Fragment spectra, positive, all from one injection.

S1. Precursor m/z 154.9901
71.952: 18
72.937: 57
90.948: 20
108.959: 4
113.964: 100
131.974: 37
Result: Reads as inorganic or metal-containing ion. Estimated probability 0.80. It comes off at 398 s.

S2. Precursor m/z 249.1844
57.070: 20 (C4H9+)
97.132: 4
157.965: 4
193.122: 77 (C12H17O2+)
249.185: 100 (C16H25O2+ (precursor))
Result: C16H25O2+; most likely C16H24O2 as [M+H]+. No structure assigned. Estimated probability 0.88. It comes off at 381 s.
Chance of each structure for C16H24O2 [M+H]+: 3',5'-Bis(tert-butyl)-4'-hydroxyacetophenone, CC(=O)c1cc(C(C)(C)C)c(O)c(C(C)(C)C)c1: 49% | 4-tert-butyl-3-methoxy-2-(3-methylbut-2-enyl)phenol, COc1c(C(C)(C)C)ccc(O)c1CC=C(C)C: 17% | 4-tert-butyl-2,2,6,7-tetramethyl-3H-1-benzofuran-5-ol, Cc1c(C)c2c(c(C(C)(C)C)c1O)CC(C)(C)O2: 4% | other: 30%

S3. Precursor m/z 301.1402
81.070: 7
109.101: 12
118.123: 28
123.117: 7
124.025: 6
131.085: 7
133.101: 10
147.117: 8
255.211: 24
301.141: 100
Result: Best ion formula, uncertain: C16H22NaO4+. A better scan would help confirm this. It comes off at 404 s.

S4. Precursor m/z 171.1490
55.055: 3
72.045: 58 (C3H6NO+)
72.937: 3
83.086: 13 (C6H11+)
88.953: 18
89.071: 89 (C3H9N2O+)
89.940: 3
93.058: 2
106.963: 2
130.967: 11
143.085: 2
147.969: 3
148.977: 23
171.149: 100 (C9H19N2O+ (precursor))
Result: Tentatively 3-Cyclohexyl-1,1-dimethylurea, CN(C)C(=O)NC1CCCCC1 (C9H18N2O, [M+H]+). Estimated probability 0.58. It comes off at 380 s.
Chance of each structure for C9H18N2O [M+H]+: 3-Cyclohexyl-1,1-dimethylurea, CN(C)C(=O)NC1CCCCC1: 58% | other: 42%

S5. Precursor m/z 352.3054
57.071: 23 (C4H9+)
71.086: 25 (C5H11+)
80.948: 12
85.102: 26 (C6H13+)
89.060: 100
90.977: 21
107.071: 5 (C4H11O3+)
133.087: 34
151.096: 6 (C6H15O4+)
195.123: 22 (C8H19O5+)
250.801: 5
335.280: 34 (C18H39O5+)
Result: Tentatively 2-[2-[2-(2-decoxyethoxy)ethoxy]ethoxy]ethanol, CCCCCCCCCCOCCOCCOCCOCCO or a related isomer (C18H38O5, [M+NH4]+). Estimated probability 0.62. It comes off at 380 s.
Chance of each structure for C18H38O5 [M+NH4]+: 2-[2-[2-(2-decoxyethoxy)ethoxy]ethoxy]ethanol, CCCCCCCCCCOCCOCCOCCOCCO: 62% | 2-[2-[2-[2-(8-methylnonoxy)ethoxy]ethoxy]ethoxy]ethanol, CC(C)CCCCCCCOCCOCCOCCOCCO: 7% | other: 31%

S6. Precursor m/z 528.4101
57.070: 20 (C4H9+)
71.086: 23 (C5H11+)
73.065: 5 (C4H9O+)
85.101: 26 (C6H13+)
87.044: 2
89.060: 100 (C4H9O2+)
117.091: 5 (C6H13O2+)
133.086: 50 (C6H13O3+)
177.113: 13 (C8H17O4+)
229.217: 4 (C14H29O2+)
285.089: 3
440.015: 2
Result: Likely CCCCCCCCCCOCCOCCOCCOCCOCCOCCOCCOCCO or a close isomer (C26H54O9, [M+NH4]+). Estimated probability 0.71. It comes off at 379 s.
Chance of each structure for C26H54O9 [M+NH4]+: CCCCCCCCCCOCCOCCOCCOCCOCCOCCOCCOCCO: 71% | other: 29%

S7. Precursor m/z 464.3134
67.055: 7 (C5H7+)
69.070: 7 (C5H9+)
83.086: 7 (C6H11+)
84.081: 12 (C5H10N+)
95.085: 11 (C7H11+)
109.101: 14 (C8H13+)
123.117: 7 (C9H15+)
239.107: 11
257.298: 7
262.899: 7
292.299: 100 (C20H38N+)
310.309: 59
312.948: 7
464.314: 31 (C23H47NO6P+ (precursor))
Result: Probably LPE O-18:2, C23H46NO6P, as [M+H]+. Estimated probability 0.77. It comes off at 390 s.

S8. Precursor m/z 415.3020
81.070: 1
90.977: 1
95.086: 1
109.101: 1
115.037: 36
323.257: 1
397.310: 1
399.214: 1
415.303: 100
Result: No annotation. It comes off at 381 s.

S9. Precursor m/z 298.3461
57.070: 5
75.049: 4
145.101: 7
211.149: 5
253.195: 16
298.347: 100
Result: Best ion formula, uncertain: C20H44N+. It comes off at 397 s.

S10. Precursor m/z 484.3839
57.070: 19 (C4H9+)
71.086: 25 (C5H11+)
73.065: 6 (C4H9O+)
83.086: 4
85.101: 24 (C6H13+)
87.044: 4 (C4H7O2+)
89.060: 100 (C4H9O2+)
133.086: 45 (C6H13O3+)
141.164: 4
177.112: 14 (C8H17O4+)
229.218: 4
273.243: 4
327.201: 5 (C14H31O8+)
467.361: 6
Result: Tentatively CCCCCCCCCCOCCOCCOCCOCCOCCOCCOCCO or a related isomer (C24H50O8, [M+NH4]+). Likely class: Organooxygen compounds. Estimated probability 0.68. It comes off at 379 s.
Chance of each structure for C24H50O8 [M+NH4]+: CCCCCCCCCCOCCOCCOCCOCCOCCOCCOCCO: 68% | other: 32%

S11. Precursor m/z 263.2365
64.978: 45
67.055: 17 (C5H7+)
81.070: 53 (C6H9+)
95.086: 40 (C7H11+)
109.101: 38 (C8H13+)
119.086: 13 (C9H11+)
121.101: 18 (C9H13+)
123.117: 16 (C9H15+)
133.101: 30 (C10H13+)
149.133: 16 (C11H17+)
175.148: 12 (C13H19+)
245.228: 60
246.231: 11
263.238: 100 (C18H31O+ (precursor))
Result: Ion formula C18H31O+; adduct and structure open. Likely class: Fatty Acyls. Estimated probability 1.00. It comes off at 393 s.

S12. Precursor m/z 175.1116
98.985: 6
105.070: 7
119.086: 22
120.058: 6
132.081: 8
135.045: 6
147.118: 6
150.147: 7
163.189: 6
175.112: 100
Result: Best ion formula, uncertain: C12H15O+. It comes off at 369 s.

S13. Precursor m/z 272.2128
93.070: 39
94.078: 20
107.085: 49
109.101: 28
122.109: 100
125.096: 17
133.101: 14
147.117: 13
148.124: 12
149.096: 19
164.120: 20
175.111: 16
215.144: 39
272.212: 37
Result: By mass alone: 147.117 C11H15+, 133.101 C10H13+, 109.101 C8H13+, 107.085 C8H11+, 93.070 C7H9+. It comes off at 377 s.

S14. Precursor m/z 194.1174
58.066: 17 (C3H8N+)
71.952: 18
107.049: 2 (C7H7O+)
111.968: 3
112.967: 3
112.979: 7
129.979: 1
130.989: 9
135.044: 53 (C8H7O2+)
136.047: 3
194.118: 100 (C11H16NO2+ (precursor))
Result: C11H16NO2+; most likely C11H16NO2 as [M]+. No structure assigned. Estimated probability 0.81. It comes off at 374 s.
Chance of each structure for C11H16NO2 [M]+: (4-carboxyphenyl)methyl-trimethylazanium, C[N+](C)(C)Cc1ccc(C(=O)O)cc1: 48% | (3-carboxyphenyl)methyl-trimethylazanium, C[N+](C)(C)Cc1cccc(C(=O)O)c1: 3% | other: 49%

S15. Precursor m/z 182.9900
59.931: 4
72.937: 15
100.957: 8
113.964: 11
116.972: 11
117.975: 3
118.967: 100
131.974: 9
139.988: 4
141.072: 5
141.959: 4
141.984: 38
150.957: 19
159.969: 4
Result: Reads as inorganic or metal-containing ion. Estimated probability 0.80. It comes off at 391 s.

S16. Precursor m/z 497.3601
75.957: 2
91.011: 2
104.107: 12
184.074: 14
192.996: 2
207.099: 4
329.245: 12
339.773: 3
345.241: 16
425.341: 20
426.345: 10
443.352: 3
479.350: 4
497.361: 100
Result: Losses from the precursor: H2O to 479.350. By mass alone: 104.107 C5H14NO+. Often a marker: 104.107 (choline); isomers are possible. It comes off at 381 s.

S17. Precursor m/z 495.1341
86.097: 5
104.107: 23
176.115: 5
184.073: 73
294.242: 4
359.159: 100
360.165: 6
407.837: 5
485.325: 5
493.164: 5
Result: By mass alone: 104.107 C5H14NO+, 86.097 C5H12N+. Often a marker: 104.107 (choline); isomers are possible. It comes off at 366 s.

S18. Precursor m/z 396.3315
57.070: 26 (C4H9+)
71.086: 23 (C5H11+)
73.065: 3
83.086: 4
85.101: 31 (C6H13+)
89.060: 100 (C4H9O2+)
99.117: 2
133.086: 45 (C6H13O3+)
141.164: 2
177.112: 11 (C8H17O4+)
239.150: 11 (C10H23O6+)
273.244: 2
379.306: 20 (C20H43O6+)
380.310: 2
Result: Tentatively 2-[2-[2-[2-(2-decoxyethoxy)ethoxy]ethoxy]ethoxy]ethanol, CCCCCCCCCCOCCOCCOCCOCCOCCO or a related isomer (C20H42O6, [M+NH4]+). Likely class: Organooxygen compounds. Estimated probability 0.53. It comes off at 378 s.
Chance of each structure for C20H42O6 [M+NH4]+: 2-[2-[2-[2-(2-decoxyethoxy)ethoxy]ethoxy]ethoxy]ethanol, CCCCCCCCCCOCCOCCOCCOCCOCCO: 53% | CCCCC(C)CCCCOCCOCCOCCOCCOCCO: 6% | CCCCCCC(C)CCOCCOCCOCCOCCOCCO: 5% | CC(C)CCCCCCCOCCOCCOCCOCCOCCO: 4% | CCCCCC(C)CCCOCCOCCOCCOCCOCCO: 4% | other: 28%

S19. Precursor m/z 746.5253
89.060: 23 (C4H9O2+)
133.086: 11 (C6H13O3+)
227.201: 100 (C14H27O2+)
228.204: 9
Result: Likely CCCCCCCCCCCC(=O)OCCOCCOCCOCCOCCOCCOCCOCCOCCOCCOCCOCCO or a close isomer (C36H72O14, [M+NH4]+). Likely class: Fatty Acyls. Estimated probability 0.71. It comes off at 400 s.
Chance of each structure for C36H72O14 [M+NH4]+: CCCCCCCCCCCC(=O)OCCOCCOCCOCCOCCOCCOCCOCCOCCOCCOCCOCCO: 71% | other: 29%

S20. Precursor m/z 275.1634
57.071: 5 (C4H9+)
65.888: 4
97.065: 8 (C6H9O+)
99.987: 6
121.064: 5
147.117: 6 (C11H15+)
211.148: 6 (C16H19+)
229.159: 10 (C16H21O+)
253.815: 6
261.147: 7
275.164: 100 (C17H23O3+ (precursor))
Result: C17H23O3+; most likely C17H22O3 as [M+H]+. No structure assigned. Estimated probability 0.70. It comes off at 379 s.
Chance of each structure for C17H22O3 [M+H]+: Carbestrol, CCC1=C(c2ccc(OC)cc2)CCC(C(=O)O)C1C: 30% | O=C1OC(c2ccoc2)CC2C1CCC1CCCCC12: 9% | CC12CCCC3(OC1=O)C2CCC1=CC(=O)CCC13C: 4% | other: 57%

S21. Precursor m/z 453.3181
100.855: 1
115.037: 36 (C3H8NaO3+)
361.271: 3 (C21H38NaO3+)
453.319: 100 (C24H46NaO6+ (precursor))
Result: Best ion formula, uncertain: C24H46NaO6+. Estimated probability 0.52. It comes off at 394 s.
Chance of each structure for C24H46O6 [M+Na]+: Sorbitan stearate, CCCCCCCCCCCCCCCCCC(=O)OCC(O)C1OCC(O)C1O: 34% | other: 66%

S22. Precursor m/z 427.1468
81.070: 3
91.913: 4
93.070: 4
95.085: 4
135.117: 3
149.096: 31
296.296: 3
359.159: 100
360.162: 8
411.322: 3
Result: Ranked ion formulas (unconfirmed): C26H23N2O2S+ (score 0.65, explains 80%). The first would be C26H22N2O2S as [M+H]+. Under C26H23N2O2S+: fragments: 149.096 C10H13O+, 95.085 C7H11+. It comes off at 365 s.

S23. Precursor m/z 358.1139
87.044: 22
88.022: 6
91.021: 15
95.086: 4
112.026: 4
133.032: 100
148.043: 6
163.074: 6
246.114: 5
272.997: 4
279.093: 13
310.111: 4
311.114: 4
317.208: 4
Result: Ranked ion formulas (unconfirmed): C16H24NO4S2+ (score 0.30, explains 69%). By mass alone: 87.044 C4H7O2+. It comes off at 367 s.

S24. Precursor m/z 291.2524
52.943: 2
57.070: 28 (C4H9+)
71.086: 33 (C5H11+)
83.086: 3
85.101: 31 (C6H13+)
86.979: 2
89.060: 100
90.977: 3
91.911: 3
107.070: 4 (C4H11O3+)
133.086: 18
151.096: 17 (C6H15O4+)
228.175: 2
276.336: 3
Result: Tentatively 2-[2-(2-decoxyethoxy)ethoxy]ethanol, CCCCCCCCCCOCCOCCOCCO or a related isomer (C16H34O4, [M+H]+). Likely class: Organooxygen compounds. Estimated probability 0.53. It comes off at 379 s.
Chance of each structure for C16H34O4 [M+H]+: 2-[2-(2-decoxyethoxy)ethoxy]ethanol, CCCCCCCCCCOCCOCCOCCO: 53% | 2-[2-(2-decan-2-yloxyethoxy)ethoxy]ethanol, CCCCCCCCC(C)OCCOCCOCCO: 4% | other: 43%

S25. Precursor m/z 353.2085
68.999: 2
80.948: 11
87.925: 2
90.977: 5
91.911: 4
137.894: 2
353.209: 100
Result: Ion formula C21H30NaO3+; adduct and structure open. Another ion of the same compound would help confirm this. It comes off at 400 s.

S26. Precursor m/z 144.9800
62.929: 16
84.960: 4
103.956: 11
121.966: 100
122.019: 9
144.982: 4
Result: Reads as inorganic or metal-containing ion. Estimated probability 0.80. It comes off at 383 s.

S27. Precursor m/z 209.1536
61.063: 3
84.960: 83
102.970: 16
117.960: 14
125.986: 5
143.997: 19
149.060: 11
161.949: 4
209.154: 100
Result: Ion formula C13H21O2+; adduct and structure open. A better scan would help confirm this. Much of the strong signal is not assigned to this ion. It comes off at 376 s.

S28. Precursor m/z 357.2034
81.070: 6 (C6H9+)
90.977: 27
119.086: 5 (C9H11+)
133.101: 7 (C10H13+)
135.117: 7 (C10H15+)
147.116: 4 (C11H15+)
161.133: 13 (C12H17+)
175.147: 4
191.105: 17 (C10H16NaO2+)
215.179: 4 (C16H23+)
220.935: 6
243.210: 4
329.173: 23 (C18H26NaO4+)
357.204: 100 (C20H30NaO4+ (precursor))
Result: C20H30NaO4+; most likely C20H30O4 as [M+Na]+. No structure assigned. A better scan would help confirm this. Estimated probability 0.72. It comes off at 377 s.

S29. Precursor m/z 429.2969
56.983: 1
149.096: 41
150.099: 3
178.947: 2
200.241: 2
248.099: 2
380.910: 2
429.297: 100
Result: By mass alone: 149.096 C10H13O+. It comes off at 403 s.

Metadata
Sample origin: Rattus norvegicus
Instrument: Q Exactive
Preparation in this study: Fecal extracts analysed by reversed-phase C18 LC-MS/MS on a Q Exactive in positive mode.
Run details: material: feces; treatment: control diet; setting: chronic disruption of rhythms
Study: ONR Primary - Rat - fecal
